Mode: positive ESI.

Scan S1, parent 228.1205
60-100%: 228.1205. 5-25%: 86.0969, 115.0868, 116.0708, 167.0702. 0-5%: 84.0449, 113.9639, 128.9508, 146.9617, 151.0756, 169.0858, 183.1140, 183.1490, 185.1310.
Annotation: Ion formula probably C9H19NNaO4+. This ion alone may not settle the call. RT 0.7 min.

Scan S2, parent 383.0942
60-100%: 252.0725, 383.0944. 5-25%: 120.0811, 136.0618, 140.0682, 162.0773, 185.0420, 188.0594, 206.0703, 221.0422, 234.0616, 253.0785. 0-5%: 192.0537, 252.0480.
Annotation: Ion formula probably C15H20NaO10+. Some main peaks are unassigned, so the spectrum may be mixed. RT 0.7 min.

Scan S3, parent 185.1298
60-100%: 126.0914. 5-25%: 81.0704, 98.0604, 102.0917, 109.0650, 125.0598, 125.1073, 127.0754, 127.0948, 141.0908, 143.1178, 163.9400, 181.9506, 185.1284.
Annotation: Small ions: 143.1178 C7H15N2O+, 141.0908 C8H13O2+, 127.0754 C7H11O2+, 126.0914 C7H12NO+, 125.1073 C7H13N2+, 125.0598 C7H9O2+, 109.0650 C7H9O+, 102.0917 C5H12NO+, 98.0604 C5H8NO+, 81.0704 C6H9+. Formula: undetermined. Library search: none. RT 0.7 min.

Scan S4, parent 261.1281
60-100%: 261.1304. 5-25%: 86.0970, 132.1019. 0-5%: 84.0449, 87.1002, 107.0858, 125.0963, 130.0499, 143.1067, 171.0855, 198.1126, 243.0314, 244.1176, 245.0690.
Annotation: Small ions: 143.1067 C8H15O2+, 132.1019 C6H14NO2+, 130.0499 C5H8NO3+, 125.0963 C8H13O+, 107.0858 C8H11+, 86.0970 C5H12N+, 84.0449 C4H6NO+. Often a marker: 86.0970 (leucine or isoleucine immonium), 84.0449 (glutamate or glutamine fragment); isomers are possible. Formula: undetermined. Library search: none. RT 1.0 min.

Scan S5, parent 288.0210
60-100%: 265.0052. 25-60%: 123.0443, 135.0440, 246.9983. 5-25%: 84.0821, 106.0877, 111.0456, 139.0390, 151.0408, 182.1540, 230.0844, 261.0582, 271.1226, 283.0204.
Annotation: Formula: undetermined. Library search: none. RT 1.1 min.

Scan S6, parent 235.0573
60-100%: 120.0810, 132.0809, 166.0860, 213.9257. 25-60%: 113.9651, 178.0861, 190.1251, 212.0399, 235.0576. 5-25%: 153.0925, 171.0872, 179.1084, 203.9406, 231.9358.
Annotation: Small ions: 171.0872 C6H11N4O2+. Formula: undetermined. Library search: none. RT 1.0 min.

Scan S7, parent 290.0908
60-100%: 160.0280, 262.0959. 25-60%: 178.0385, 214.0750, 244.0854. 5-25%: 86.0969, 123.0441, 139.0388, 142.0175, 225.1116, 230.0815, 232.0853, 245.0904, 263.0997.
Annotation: Reads as metal adduct ion. RT 0.6 min.

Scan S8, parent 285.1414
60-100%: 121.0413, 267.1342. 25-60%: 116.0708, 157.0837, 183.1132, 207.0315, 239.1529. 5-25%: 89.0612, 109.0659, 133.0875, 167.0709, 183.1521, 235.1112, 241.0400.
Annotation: Small ions: 116.0708 C5H10NO2+. Formula: undetermined. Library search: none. RT 0.7 min.

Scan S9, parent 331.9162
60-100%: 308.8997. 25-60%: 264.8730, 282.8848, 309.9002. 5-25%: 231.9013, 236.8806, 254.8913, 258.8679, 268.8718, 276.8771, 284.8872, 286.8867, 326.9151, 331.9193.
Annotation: Reads as inorganic or metal-containing ion. RT 0.2 min.

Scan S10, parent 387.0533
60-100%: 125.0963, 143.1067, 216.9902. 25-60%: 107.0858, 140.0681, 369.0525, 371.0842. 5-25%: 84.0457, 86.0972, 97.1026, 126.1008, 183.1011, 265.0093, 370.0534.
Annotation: Small ions: 143.1067 C8H15O2+, 125.0963 C8H13O+, 107.0858 C8H11+. Formula: undetermined. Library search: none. RT 1.0 min.

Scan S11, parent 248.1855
60-100%: 155.1064 [C9H15O2+], 167.1065 [C10H15O2+], 183.0130, 185.1170 [C10H17O3+]. 25-60%: 85.0660, 86.0970, 88.0399, 109.0650 [C7H9O+], 127.0755 [C7H11O2+], 132.1018, 201.1259. 5-25%: 87.1012, 125.0973, 202.1286.
Annotation: Ion formula probably C12H26NO4+. This scan alone may not settle the call. RT 0.8 min.

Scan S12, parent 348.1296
60-100%: 348.1299 [C15H18N5O5+ precursor]. 25-60%: 86.0969 [C5H12N+], 216.0880 [C10H10N5O+], 303.1084 [C14H15N4O4+]. 5-25%: 120.0810 [C8H10N+], 140.0686 [C5H8N4O+•], 166.0862 [C9H12NO2+], 173.1286, 176.0845, 201.1232, 203.0956, 214.0643, 259.0826 [C12H11N4O3+], 304.1164 [C14H16N4O4+•].
Annotation: Tentatively Kinetin Riboside, OCC1OC(n2cnc3c(NCc4ccco4)ncnc32)C(O)C1O (C15H17N5O5, [M+H]+). RT 0.6 min.
Ranked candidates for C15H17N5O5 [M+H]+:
- Kinetin Riboside, OCC1OC(n2cnc3c(NCc4ccco4)ncnc32)C(O)C1O 52%
- not listed 48%

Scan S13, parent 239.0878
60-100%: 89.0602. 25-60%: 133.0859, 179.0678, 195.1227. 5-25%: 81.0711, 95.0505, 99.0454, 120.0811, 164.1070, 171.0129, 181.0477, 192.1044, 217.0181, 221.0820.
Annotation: Precursor loses C2H4O2 to 179.0678. Small ions: 133.0859 C6H13O3+, 89.0602 C4H9O2+. Often a marker: 133.0859 (polyethylene glycol unit), 89.0602 (polyethylene glycol unit); isomers are possible. Formula: undetermined. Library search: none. RT 0.7 min.

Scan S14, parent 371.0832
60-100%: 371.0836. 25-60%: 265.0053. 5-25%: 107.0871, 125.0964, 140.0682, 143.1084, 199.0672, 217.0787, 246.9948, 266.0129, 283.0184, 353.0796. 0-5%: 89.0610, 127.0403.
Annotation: Small ions: 125.0964 C8H13O+. Tentative formulas, best first: C13H15N4O9+, score 0.23. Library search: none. RT 1.0 min.

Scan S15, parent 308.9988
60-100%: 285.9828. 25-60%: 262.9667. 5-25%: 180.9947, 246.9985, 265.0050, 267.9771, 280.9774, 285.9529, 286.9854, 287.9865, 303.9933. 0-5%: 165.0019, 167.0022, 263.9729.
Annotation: Probably not a sample metabolite as such: iron adduct ion, FeC11H13N2O3S+. RT 1.0 min.

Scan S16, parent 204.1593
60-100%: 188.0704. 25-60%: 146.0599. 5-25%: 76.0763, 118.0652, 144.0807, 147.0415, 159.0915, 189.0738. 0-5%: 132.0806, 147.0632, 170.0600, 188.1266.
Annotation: Ion formula probably C10H22NO3+. This spectrum alone may not be enough to confirm it. Some main peaks are unassigned, so the spectrum may be mixed. RT 1.2 min.

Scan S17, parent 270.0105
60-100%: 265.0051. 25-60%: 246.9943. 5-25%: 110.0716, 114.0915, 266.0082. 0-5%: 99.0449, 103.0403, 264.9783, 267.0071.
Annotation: Formula: undetermined. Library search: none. RT 1.1 min.

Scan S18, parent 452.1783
60-100%: 271.1185 [C13H19O6+]. 25-60%: 139.0390 [C7H7O3+], 272.1221. 5-25%: 85.0290 [C4H5O2+], 87.0454, 97.0297, 115.0392 [C5H7O3+], 120.0812, 123.0442 [C7H7O2+], 133.0497 [C5H9O4+], 141.0563, 165.0568 [C12H7N+•], 166.0861 [C9H12NO2+], 291.0859 [C15H15O6+].
Annotation: Tentatively COc1cc(OC2OC(COC3OCC(O)(CO)C3O)C(O)C(O)C2O)ccc1O or a related isomer (C18H26O12, [M+NH4]+). RT 0.6 min.

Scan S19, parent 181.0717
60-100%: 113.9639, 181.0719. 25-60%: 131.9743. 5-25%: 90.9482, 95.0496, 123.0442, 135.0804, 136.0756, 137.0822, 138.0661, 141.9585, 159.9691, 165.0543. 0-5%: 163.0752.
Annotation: Ion formula probably C7H9N4O2+. Some main peaks are unassigned, so the spectrum may be mixed. RT 0.7 min.

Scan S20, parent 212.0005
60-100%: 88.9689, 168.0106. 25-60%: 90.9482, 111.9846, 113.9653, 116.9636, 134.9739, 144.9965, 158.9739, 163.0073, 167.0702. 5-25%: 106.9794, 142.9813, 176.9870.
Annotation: Probably not a sample metabolite as such: iron adduct ion, FeC7H10NO3+. RT 0.6 min.

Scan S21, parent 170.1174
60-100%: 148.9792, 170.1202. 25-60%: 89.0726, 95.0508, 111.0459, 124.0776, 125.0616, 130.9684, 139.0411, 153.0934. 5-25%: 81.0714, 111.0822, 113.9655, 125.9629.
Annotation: Formula: undetermined. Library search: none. RT 0.5 min.

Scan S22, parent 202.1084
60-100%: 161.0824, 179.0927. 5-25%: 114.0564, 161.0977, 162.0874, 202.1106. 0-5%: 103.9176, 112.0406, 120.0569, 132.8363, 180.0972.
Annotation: The ion is C10H12N5+. RT 0.3 min.

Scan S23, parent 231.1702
60-100%: 86.0969 [C5H12N+], 132.1019 [C6H14NO2+], 231.1700 [C11H23N2O3+ precursor]. 25-60%: 97.0651 [C6H9O+]. 5-25%: 95.0497 [C6H7O+], 111.0817, 113.0612, 116.0708 [C5H10NO2+], 118.0867 [C5H12NO2+], 170.0284, 184.1190, 185.1673, 188.0392, 214.0186.
Annotation: Likely formula C11H22N2O3 ([M+H]+, ion C11H23N2O3+). RT 1.1 min.
Ranked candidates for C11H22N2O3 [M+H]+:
- 2-(5-aminopentanoylamino)-4-methylpentanoic acid, CC(C)CC(NC(=O)CCCCN)C(=O)O 21%
- not listed 79%

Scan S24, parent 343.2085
60-100%: 183.0991 [C8H16NaO3+]. 25-60%: 181.0493. 5-25%: 114.0929, 125.0967 [C8H13O+], 136.0774, 140.0682, 143.1082, 184.1025, 185.0146, 203.0225, 215.0399, 221.0361, 327.1144. 0-5%: 265.0099.
Annotation: Ion formula probably C16H32NaO6+. RT 1.0 min.

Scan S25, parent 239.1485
60-100%: 89.0602 [C4H9O2+]. 25-60%: 133.0860 [C6H13O3+]. 5-25%: 177.1124 [C8H17O4+], 195.1225 [C8H19O5+], 239.1482 [C10H23O6+ precursor]. 0-5%: 90.0635, 95.0495, 99.0444, 107.0706 [C4H11O3+], 134.0886, 162.0913, 194.9438, 217.9601, 223.0938.
Annotation: Tentatively pentaethylene glycol, OCCOCCOCCOCCOCCO (C10H22O6, [M+H]+). RT 0.9 min.
Ranked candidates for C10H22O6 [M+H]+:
- pentaethylene glycol, OCCOCCOCCOCCOCCO 52%
- not listed 48%

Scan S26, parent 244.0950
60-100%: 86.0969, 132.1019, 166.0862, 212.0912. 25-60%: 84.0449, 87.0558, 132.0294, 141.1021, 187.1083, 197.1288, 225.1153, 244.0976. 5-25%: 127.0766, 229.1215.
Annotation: Small ions: 141.1021 C7H13N2O+, 132.1019 C6H14NO2+, 87.0558 C3H7N2O+, 86.0969 C5H12N+, 84.0449 C4H6NO+. Often a marker: 86.0969 (leucine or isoleucine immonium), 84.0449 (glutamate or glutamine fragment); isomers are possible. Formula: undetermined. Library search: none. RT 0.7 min.

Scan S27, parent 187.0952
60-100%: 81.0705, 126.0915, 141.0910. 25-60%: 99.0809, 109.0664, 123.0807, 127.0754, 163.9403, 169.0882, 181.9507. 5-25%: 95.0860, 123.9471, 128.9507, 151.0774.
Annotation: Precursor loses CH2O2 to 141.0910, C2H4O2 to 127.0754. Small ions: 141.0910 C8H13O2+, 127.0754 C7H11O2+, 126.0915 C7H12NO+, 123.0807 C8H11O+, 99.0809 C6H11O+, 95.0860 C7H11+, 81.0705 C6H9+. Formula: undetermined. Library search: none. RT 0.8 min.

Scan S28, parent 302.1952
60-100%: 302.1958 [C15H28NO5+ precursor]. 25-60%: 86.0970 [C5H12N+], 102.0917 [C5H12NO+], 151.0391 [C8H7O3+], 157.1335, 202.1073 [C9H16NO4+]. 5-25%: 116.0708 [C5H10NO2+], 123.0444 [C7H7O2+], 123.1185, 143.1177, 162.0761 [C6H12NO4+], 185.1289, 203.0527, 228.0519.
Annotation: Tentatively CC1(C)CC(OC(=O)CCC(=O)O)CC(C)(C)N1CCO (C15H27NO5, [M+H]+). This scan alone may not settle the call. RT 0.6 min.
Ranked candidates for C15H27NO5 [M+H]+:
- CC1(C)CC(OC(=O)CCC(=O)O)CC(C)(C)N1CCO 56%
- not listed 44%

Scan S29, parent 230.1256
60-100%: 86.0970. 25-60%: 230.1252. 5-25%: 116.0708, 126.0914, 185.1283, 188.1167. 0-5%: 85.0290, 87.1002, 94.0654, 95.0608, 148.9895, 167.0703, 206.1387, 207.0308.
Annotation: Small ions: 126.0914 C7H12NO+, 86.0970 C5H12N+. Often a marker: 86.0970 (leucine or isoleucine immonium); isomers are possible. Formula: undetermined. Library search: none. RT 0.6 min.

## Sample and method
Species: Homo sapiens
Instrument: Q Exactive
Preparation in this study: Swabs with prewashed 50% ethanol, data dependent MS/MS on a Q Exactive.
Extract: 50% ethanol swab
Material: skin or object surface swab
Title: MS Group 4 Person 4.1 through 4.4
